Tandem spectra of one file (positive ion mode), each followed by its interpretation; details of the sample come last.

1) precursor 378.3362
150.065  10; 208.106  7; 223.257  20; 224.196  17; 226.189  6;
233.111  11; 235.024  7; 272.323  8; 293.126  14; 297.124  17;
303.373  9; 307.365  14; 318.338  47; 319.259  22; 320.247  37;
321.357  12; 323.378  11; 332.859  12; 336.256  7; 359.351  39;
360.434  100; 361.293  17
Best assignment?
Composition C22H45NNaO2+; not identified further. This ion alone may not settle the call. Much of the strong signal is not assigned to this ion. Retention 26.5 min.

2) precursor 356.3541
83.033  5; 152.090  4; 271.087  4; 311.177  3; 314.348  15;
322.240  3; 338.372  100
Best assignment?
Composition C22H46NO2+; not identified further. Much of the strong signal is not assigned to this ion. Retention 26.2 min.

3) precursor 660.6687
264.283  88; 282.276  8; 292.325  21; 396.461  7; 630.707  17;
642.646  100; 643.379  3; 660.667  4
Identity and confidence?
Best ion formula, uncertain: C44H86NO2+. This scan alone may not settle the call. Much of the strong signal is not assigned to this ion. Retention 26.2 min.

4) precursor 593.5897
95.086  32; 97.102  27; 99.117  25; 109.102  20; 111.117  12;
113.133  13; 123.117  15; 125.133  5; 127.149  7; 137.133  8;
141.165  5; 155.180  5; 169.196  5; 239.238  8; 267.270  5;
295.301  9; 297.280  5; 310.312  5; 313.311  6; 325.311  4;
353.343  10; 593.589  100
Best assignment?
Best ion formula, uncertain: C39H77O3+. This ion alone may not settle the call. Confidence 0.81. Retention 26.0 min.
Peak formulas, by exact mass: 95.086 C7H11+; 97.102 C7H13+; 99.117 C7H15+; 109.102 C8H13+; 111.117 C8H15+; 113.133 C8H17+; 123.117 C9H15+; 125.133 C9H17+; 127.149 C9H19+; 137.133 C10H17+; 141.165 C10H21+; 155.180 C11H23+; 169.196 C12H25+; 239.238 C16H31O+; 267.270 C18H35O+; 295.301 C20H39O+; 297.280 C19H37O2+; 313.311 C20H41O2+; 325.311 C21H41O2+; 353.343 C23H45O2+; 593.589 C39H77O3+ (precursor)

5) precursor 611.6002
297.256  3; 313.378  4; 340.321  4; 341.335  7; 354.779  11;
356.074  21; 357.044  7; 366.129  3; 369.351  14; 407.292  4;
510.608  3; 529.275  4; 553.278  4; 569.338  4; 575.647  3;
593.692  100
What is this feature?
Best ion formula, uncertain: C39H79O4+. This scan alone may not settle the call. Much of the strong signal is not assigned to this ion. Retention 26.1 min.

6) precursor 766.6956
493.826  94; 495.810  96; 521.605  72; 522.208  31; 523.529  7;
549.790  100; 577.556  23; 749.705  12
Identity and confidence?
Best ion formula, uncertain: C47H92NO6+. Much of the strong signal is not assigned to this ion. Retention 26.7 min.

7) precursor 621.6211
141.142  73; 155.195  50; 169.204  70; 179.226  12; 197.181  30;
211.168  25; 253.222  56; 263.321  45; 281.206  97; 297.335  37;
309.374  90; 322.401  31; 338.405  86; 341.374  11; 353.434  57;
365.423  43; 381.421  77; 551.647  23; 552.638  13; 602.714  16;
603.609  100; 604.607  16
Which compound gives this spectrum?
Best ion formula, uncertain: C41H81O3+. Much of the strong signal is not assigned to this ion. Retention 26.7 min.

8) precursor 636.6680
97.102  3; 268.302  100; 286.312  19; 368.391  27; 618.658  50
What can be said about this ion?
[M+H]+ of C42H85NO2; a weak lead is N-[(2S,3R)-3-hydroxyoctadecan-2-yl]tetracosanamide, CCCCCCCCCCCCCCCCCCCCCCCC(=O)NC(C)C(O)CCCCCCCCCCCCCCC or something close to it. Confidence 0.53. Retention 26.1 min.
Peak formulas, by exact mass: 268.302 C18H38N+; 286.312 C18H40NO+; 368.391 C24H50NO+; 618.658 C42H84NO+ (H2O lost)
Ranked candidates for C42H85NO2 [M+H]+: N-[(2S,3R)-3-hydroxyoctadecan-2-yl]tetracosanamide, CCCCCCCCCCCCCCCCCCCCCCCC(=O)NC(C)C(O)CCCCCCCCCCCCCCC 0.53; N-(1-hydroxyoctadecan-2-yl)tetracosanamide, CCCCCCCCCCCCCCCCCCCCCCCC(=O)NC(CO)CCCCCCCCCCCCCCCC 0.05; something else 0.42

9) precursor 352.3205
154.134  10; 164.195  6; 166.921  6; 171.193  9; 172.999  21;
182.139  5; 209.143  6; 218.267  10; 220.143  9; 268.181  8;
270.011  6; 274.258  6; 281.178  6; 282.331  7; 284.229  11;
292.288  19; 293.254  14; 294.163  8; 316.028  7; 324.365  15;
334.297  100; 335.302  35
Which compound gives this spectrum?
Best ion formula, uncertain: C20H43NNaO2+. This ion alone may not settle the call. Much of the strong signal is not assigned to this ion. Retention 26.4 min.

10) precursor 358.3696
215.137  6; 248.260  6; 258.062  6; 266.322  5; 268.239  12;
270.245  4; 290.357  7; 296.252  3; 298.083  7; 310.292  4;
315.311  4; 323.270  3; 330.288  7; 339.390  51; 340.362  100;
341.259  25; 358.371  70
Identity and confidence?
Best ion formula, uncertain: C22H48NO2+. Retention 26.2 min.

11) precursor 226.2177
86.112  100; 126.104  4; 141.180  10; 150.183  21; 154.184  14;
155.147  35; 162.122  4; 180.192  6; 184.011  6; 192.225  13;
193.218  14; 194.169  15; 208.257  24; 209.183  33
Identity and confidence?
Best ion formula, uncertain: C14H28NO+. This scan alone may not settle the call. Much of the strong signal is not assigned to this ion. Retention 26.3 min.

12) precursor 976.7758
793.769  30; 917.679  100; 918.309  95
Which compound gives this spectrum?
Best ion formula, uncertain: C56H108NNaO8P+. This scan alone may not settle the call. Retention 26.6 min.

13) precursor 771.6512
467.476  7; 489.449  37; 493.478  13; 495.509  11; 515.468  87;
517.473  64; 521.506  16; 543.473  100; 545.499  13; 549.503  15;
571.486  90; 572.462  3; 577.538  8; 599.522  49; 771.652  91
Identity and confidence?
Composition C47H88NaO6+; not identified further. This ion alone may not settle the call. Retention 26.8 min.

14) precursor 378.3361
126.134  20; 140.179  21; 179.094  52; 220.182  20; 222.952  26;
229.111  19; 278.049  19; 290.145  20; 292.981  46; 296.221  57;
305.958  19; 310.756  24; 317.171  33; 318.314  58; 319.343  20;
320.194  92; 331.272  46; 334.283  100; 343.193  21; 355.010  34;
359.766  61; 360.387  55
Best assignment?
Composition C22H45NNaO2+; not identified further. This ion alone may not settle the call. Much of the strong signal is not assigned to this ion. Retention 26.2 min.

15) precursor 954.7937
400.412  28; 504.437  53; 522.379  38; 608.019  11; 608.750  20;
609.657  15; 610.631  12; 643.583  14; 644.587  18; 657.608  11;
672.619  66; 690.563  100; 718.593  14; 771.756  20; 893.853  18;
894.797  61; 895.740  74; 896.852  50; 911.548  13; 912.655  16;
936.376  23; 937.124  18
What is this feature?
Best ion formula, uncertain: C56H109NO8P+. This ion alone may not settle the call. Retention 26.5 min.

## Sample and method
Organism: Homo sapiens
Acquired on: LTQ Orbitrap Velos
Study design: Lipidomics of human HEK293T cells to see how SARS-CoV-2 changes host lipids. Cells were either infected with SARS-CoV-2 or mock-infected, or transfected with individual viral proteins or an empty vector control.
Treatment: viral protein S plasmid
Strain: HEK293T
Time: 48 h
Material: cells
Dataset: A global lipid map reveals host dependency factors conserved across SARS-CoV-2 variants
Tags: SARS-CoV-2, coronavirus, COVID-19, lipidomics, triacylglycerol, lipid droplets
